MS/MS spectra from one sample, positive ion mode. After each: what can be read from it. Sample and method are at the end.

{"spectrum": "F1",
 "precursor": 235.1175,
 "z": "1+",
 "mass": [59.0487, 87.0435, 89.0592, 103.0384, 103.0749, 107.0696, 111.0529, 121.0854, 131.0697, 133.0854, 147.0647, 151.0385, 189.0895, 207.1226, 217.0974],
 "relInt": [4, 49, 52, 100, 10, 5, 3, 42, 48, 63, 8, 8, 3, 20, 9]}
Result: Losses from the precursor: CO to 207.1226, C5H8O4 to 103.0749, C6H10O4 to 89.0592. Tentative formulas, best first: C10H19O6+ (76% of fragment height). If right, neutral C10H18O6, [M+H]+. Under C10H19O6+: main product ions: 207.1226 C9H19O5+, 151.0385 C8H7O3+, 147.0647 C6H11O4+, 133.0854 C6H13O3+, 131.0697 C6H11O3+, 121.0854 C5H13O3+, 107.0696 C4H11O3+, 103.0749 C5H11O2+, 103.0384 C4H7O3+, 89.0592 C4H9O2+, 87.0435 C4H7O2+, 59.0487 C3H7O+. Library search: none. Observed at 135 s.

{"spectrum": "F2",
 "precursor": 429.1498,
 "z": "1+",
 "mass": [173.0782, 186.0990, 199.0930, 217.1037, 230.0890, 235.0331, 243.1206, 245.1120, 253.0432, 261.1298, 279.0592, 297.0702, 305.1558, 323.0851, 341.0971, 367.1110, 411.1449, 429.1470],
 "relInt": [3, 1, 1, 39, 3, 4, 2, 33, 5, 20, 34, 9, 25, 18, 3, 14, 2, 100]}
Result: Tentative composition C14H31NaO11P+. Observed at 123 s.
Fragment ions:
- 173.0782 = C6H14NaO4+
- 217.1037 = C8H18NaO5+
- 235.0331 = C6H13NaO6P+ loss of C8H18O5
- 243.1206 = C12H19O5+ loss of C2H12NaO6P
- 253.0432 = C6H15NaO7P+ loss of C8H16O4
- 261.1298 = C10H22NaO6+ loss of C4H9O5P
- 279.0592 = C8H17NaO7P+ loss of C6H14O4
- 297.0702 = C8H19NaO8P+ loss of C6H12O3
- 305.1558 = C12H26NaO7+ loss of C2H5O4P
- 323.0851 = C10H21NaO8P+ loss of C4H10O3
- 341.0971 = C12H22O9P+ loss of C2H9NaO2
- 367.1110 = C12H25NaO9P+ loss of C2H6O2
- 429.1470 = precursor
Chance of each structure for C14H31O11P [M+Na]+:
- O=P(O)(O)OCCOCCOCCOCCOCCOCCOCCO (in silico), p=0.11
- O=P(O)(OCCO)OCCOCCOCCOCCOCCOCCO (in silico), p=0.05
- something else, p=0.84

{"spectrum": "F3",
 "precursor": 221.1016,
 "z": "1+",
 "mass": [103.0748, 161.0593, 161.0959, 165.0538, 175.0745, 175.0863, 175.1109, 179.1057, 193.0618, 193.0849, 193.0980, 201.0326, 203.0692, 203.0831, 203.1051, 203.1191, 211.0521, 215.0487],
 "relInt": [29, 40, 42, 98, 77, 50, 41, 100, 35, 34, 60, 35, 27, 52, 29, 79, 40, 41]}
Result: Low-mass fragments fit 103.0748 C5H11O2+. Formula: undetermined. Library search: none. Observed at 137 s.

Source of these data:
Source given for the study: environmental samples
Instrument: LTQ Orbitrap Elite
Material: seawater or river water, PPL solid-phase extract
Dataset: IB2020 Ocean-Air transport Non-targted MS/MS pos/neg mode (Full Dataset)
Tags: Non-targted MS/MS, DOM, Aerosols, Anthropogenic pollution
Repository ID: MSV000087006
